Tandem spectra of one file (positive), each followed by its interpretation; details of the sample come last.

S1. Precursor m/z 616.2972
(70.0660, 81)(C4H8N+) (84.0449, 3) (86.0972, 11)(C5H12N+) (102.0557, 12)(C4H8NO2+) (120.0814, 5)(C8H10N+) (166.0868, 7)(C9H12NO2+) (181.0983, 3) (197.1288, 7)(C10H17N2O2+) (209.0922, 4) (217.1345, 4)(C13H17N2O+) (225.1246, 3) (227.1041, 3) (229.1548, 3) (263.1397, 100)(C14H19N2O3+)
What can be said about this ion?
Ion formula probably C30H42N5O9+. Confidence 0.88. Retention time: 9.5 min.

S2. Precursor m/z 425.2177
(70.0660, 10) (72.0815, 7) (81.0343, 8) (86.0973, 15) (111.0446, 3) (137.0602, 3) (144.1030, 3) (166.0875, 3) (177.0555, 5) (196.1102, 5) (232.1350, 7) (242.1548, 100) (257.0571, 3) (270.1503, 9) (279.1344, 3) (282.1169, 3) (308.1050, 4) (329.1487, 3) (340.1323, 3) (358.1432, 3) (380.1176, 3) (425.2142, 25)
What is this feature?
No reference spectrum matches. Formula candidates: C23H29N4O4+, score 0.27. Fragments with one fitting formula: 86.0973 C5H12N+, 81.0343 C5H5O+, 72.0815 C4H10N+, 70.0660 C4H8N+. Retention time: 9.6 min.

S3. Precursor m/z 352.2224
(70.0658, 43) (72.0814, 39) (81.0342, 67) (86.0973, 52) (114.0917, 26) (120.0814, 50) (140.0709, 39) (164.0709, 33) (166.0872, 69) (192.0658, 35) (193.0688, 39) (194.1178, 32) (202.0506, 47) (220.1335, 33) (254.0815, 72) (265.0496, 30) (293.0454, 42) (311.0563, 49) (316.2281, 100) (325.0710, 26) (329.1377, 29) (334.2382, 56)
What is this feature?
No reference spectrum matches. Formula: undetermined. Fragments with one fitting formula: 166.0872 C9H12NO2+, 120.0814 C8H10N+, 114.0917 C6H12NO+, 86.0973 C5H12N+, 81.0342 C5H5O+, 72.0814 C4H10N+, 70.0658 C4H8N+. Retention time: 9.5 min.

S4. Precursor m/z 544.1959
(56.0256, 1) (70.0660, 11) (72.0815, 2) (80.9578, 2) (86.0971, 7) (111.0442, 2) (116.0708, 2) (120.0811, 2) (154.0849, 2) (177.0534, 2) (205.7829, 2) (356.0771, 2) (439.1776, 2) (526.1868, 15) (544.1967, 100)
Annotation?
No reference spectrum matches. Formula candidates: C29H31NNaO8+, score 0.33. Losses from the precursor: H2O to 526.1868. Fragments with one fitting formula: 120.0811 C8H10N+, 116.0708 C5H10NO2+, 86.0971 C5H12N+, 72.0815 C4H10N+, 70.0660 C4H8N+. Retention time: 9.6 min.

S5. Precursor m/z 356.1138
(70.0658, 21)(C4H8N+) (72.0816, 9)(C4H10N+) (81.0342, 12)(C5H5O+) (86.0974, 30) (95.0499, 10)(C6H7O+) (125.0247, 19)(C6H5O3+) (163.0761, 18)(C10H11O2+) (188.0711, 13)(C11H10NO2+) (197.1294, 11) (206.0817, 9)(C11H12NO3+) (283.1222, 10)(C17H17NO3+•) (284.1291, 20)(C17H18NO3+) (292.1190, 35) (310.0726, 9)(C17H12NO5+) (310.1095, 14)(C18H16NO4+) (311.1413, 12) (312.1248, 100)(C18H18NO4+) (320.1499, 32) (328.2248, 9) (338.1037, 10)(C19H16NO5+) (338.1576, 60) (356.1136, 14)(C19H18NO6+ precursor)
What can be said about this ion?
Ion formula probably C19H18NO6+. Confidence 0.83. Retention time: 9.5 min.

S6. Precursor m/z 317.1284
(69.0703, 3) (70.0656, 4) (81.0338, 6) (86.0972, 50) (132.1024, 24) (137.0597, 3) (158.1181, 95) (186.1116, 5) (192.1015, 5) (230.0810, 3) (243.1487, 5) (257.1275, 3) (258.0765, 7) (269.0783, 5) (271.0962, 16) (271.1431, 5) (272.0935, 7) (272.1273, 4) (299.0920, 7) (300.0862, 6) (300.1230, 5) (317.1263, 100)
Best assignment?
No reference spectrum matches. Formula candidates: C20H17N2O2+, score 0.36. Fragments with one fitting formula: 158.1181 C8H16NO2+, 132.1024 C6H14NO2+, 86.0972 C5H12N+, 81.0338 C5H5O+. Retention time: 9.5 min.

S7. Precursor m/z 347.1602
(70.0660, 21)(C4H8N+) (81.0343, 16)(C5H5O+) (86.0974, 32)(C5H12N+) (120.0815, 47)(C8H10N+) (137.0604, 28)(C8H9O2+) (154.0870, 54)(C8H12NO2+) (182.0820, 14)(C9H12NO3+) (206.1181, 84)(C12H16NO2+) (221.2757, 12) (230.1186, 14)(C14H16NO2+) (241.1561, 15) (258.1138, 10)(C15H16NO3+) (273.1256, 12)(C15H17N2O3+) (299.0912, 23) (301.1132, 15) (301.1570, 14)(C17H21N2O3+) (302.1411, 16)(C17H20NO4+) (319.1447, 100) (319.2037, 12) (329.1541, 18) (330.0674, 12) (330.1375, 11)
What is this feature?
Ion formula C18H23N2O5+; adduct and structure open. Confidence 1.00. Retention time: 9.5 min.

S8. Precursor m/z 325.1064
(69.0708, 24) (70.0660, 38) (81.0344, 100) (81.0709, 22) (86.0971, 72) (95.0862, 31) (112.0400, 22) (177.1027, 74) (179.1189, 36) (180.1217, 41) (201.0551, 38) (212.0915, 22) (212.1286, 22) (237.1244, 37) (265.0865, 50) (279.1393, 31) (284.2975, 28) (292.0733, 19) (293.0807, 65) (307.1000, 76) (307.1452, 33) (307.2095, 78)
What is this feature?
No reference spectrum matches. Formula: undetermined. Losses from the precursor: CH4O to 293.0807, C2H4O2 to 265.0865. Fragments with one fitting formula: 112.0400 C5H6NO2+, 95.0862 C7H11+, 86.0971 C5H12N+, 81.0709 C6H9+, 81.0344 C5H5O+, 70.0660 C4H8N+, 69.0708 C5H9+. Retention time: 9.6 min.

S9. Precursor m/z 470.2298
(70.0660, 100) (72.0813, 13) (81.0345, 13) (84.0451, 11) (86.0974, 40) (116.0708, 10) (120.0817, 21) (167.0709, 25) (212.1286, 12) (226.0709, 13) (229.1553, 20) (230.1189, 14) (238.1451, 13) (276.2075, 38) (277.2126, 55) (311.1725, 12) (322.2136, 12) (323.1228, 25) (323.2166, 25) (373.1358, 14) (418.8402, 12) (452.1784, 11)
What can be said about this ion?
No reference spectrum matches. Formula: undetermined. Fragments with one fitting formula: 120.0817 C8H10N+, 116.0708 C5H10NO2+, 86.0974 C5H12N+, 84.0451 C4H6NO+, 81.0345 C5H5O+, 72.0813 C4H10N+, 70.0660 C4H8N+. Retention time: 9.5 min.

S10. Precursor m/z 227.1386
(69.0706, 3) (70.0659, 4)(C4H8N+) (81.0342, 74)(C5H5O+) (82.0376, 3) (86.0971, 100)(C5H12N+) (114.0918, 9)(C6H12NO+) (121.1018, 5)(C9H13+) (143.0860, 4) (153.0701, 6) (154.1594, 11) (157.0654, 4) (163.1119, 3) (171.0810, 22) (181.0635, 4) (181.1044, 3) (182.1180, 12)(C10H16NO2+) (182.1545, 25) (199.0747, 50) (199.1808, 15) (200.0784, 3) (209.0717, 4) (209.0981, 6)
What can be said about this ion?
Ion formula probably C11H19N2O3+. This spectrum alone may not be enough to confirm it. Confidence 0.83. Retention time: 9.5 min.
Structure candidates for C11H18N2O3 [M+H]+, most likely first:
0.10 cyclo(L-Leu-L-4-Hyp), CC(C)CC1NC(=O)C2CC(O)CN2C1=O
0.08 CC(C)CC1NC(=O)C2C(O)CCN2C1=O
0.04 CCC(C)C1NC(=O)C2CC(O)CN2C1=O
0.03 CCC(C)C1NC(=O)C2C(O)CCN2C1=O
0.75 none of these

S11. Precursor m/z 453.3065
(70.0660, 100)(C4H8N+) (72.0815, 11)(C4H10N+) (81.0344, 9)(C5H5O+) (84.0450, 6)(C4H6NO+) (86.0972, 93)(C5H12N+) (116.0712, 80)(C5H10NO2+) (120.0817, 5)(C8H10N+) (144.1025, 20)(C7H14NO2+) (149.0601, 8)(C9H9O2+) (169.1342, 19)(C9H17N2O+) (183.1510, 6)(C10H19N2O+) (197.1288, 60)(C10H17N2O2+) (221.0580, 9) (227.0825, 20)(C13H11N2O2+) (229.1556, 95)(C11H21N2O3+) (230.9024, 5) (257.1876, 13)(C13H25N2O3+) (270.1494, 5) (286.1076, 5) (310.1197, 53) (310.2118, 7) (338.0880, 9)
Best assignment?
Ion formula probably C23H41N4O5+. Confidence 0.65. Retention time: 9.5 min.

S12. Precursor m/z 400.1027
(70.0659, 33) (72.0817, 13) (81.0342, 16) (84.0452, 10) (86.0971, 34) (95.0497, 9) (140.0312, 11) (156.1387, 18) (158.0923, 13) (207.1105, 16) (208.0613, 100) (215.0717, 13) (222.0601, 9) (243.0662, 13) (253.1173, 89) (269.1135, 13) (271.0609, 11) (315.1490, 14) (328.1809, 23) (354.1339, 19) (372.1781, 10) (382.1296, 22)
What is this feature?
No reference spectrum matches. Formula: undetermined. Losses from the precursor: C5H7NO3 to 271.0609. Fragments with one fitting formula: 156.1387 C9H18NO+, 95.0497 C6H7O+, 86.0971 C5H12N+, 84.0452 C4H6NO+, 81.0342 C5H5O+, 72.0817 C4H10N+, 70.0659 C4H8N+. Retention time: 9.6 min.

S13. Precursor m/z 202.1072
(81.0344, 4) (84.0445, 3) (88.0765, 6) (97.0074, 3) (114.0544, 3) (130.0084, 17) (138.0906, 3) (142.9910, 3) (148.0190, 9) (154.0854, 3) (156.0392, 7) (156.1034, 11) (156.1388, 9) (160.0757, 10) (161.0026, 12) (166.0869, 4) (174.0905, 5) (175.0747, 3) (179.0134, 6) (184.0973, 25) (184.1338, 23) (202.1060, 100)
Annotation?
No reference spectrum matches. Formula: undetermined. Losses from the precursor: H2O to 184.0973, 2 H2O to 166.0869, CH2O2 to 156.1034. Fragments with one fitting formula: 88.0765 C4H10NO+, 84.0445 C4H6NO+, 81.0344 C5H5O+. Retention time: 9.5 min.

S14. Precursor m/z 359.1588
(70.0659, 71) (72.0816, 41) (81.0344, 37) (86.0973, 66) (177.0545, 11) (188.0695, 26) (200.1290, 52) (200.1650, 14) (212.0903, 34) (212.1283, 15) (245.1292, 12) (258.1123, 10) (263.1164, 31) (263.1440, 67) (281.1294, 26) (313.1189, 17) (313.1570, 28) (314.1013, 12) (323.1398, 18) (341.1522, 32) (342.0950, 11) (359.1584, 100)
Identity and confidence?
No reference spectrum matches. Formula candidates: C19H23N2O5+, score 0.30. Losses from the precursor: 2 H2O to 323.1398, C2H6O to 313.1189. Fragments with one fitting formula: 86.0973 C5H12N+, 81.0344 C5H5O+, 72.0816 C4H10N+, 70.0659 C4H8N+. Retention time: 9.5 min.

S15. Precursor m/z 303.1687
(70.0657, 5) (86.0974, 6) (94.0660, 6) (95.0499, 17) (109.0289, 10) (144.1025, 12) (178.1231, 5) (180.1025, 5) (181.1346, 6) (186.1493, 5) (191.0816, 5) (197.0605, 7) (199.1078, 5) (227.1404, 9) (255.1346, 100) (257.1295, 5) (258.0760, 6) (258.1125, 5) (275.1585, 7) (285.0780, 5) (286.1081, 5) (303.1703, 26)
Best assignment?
Ion formula probably C15H24N2NaO3+. This ion alone may not settle the call. Retention time: 9.6 min.

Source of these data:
Source given for the study: cereal vinegar sediment (food)
Mass spectrometer: Q Exactive HF-X
Preparation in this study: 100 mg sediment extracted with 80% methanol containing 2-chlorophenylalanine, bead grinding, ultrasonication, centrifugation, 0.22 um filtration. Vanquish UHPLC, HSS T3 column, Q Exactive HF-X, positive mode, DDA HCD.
Method: positive mode, HSS T3, Q Exactive HF-X
Extract: 80% methanol
Material: cereal vinegar sediment
Dataset: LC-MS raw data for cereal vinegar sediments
Tags: cereal vinegar sediment, LC-MS
MassIVE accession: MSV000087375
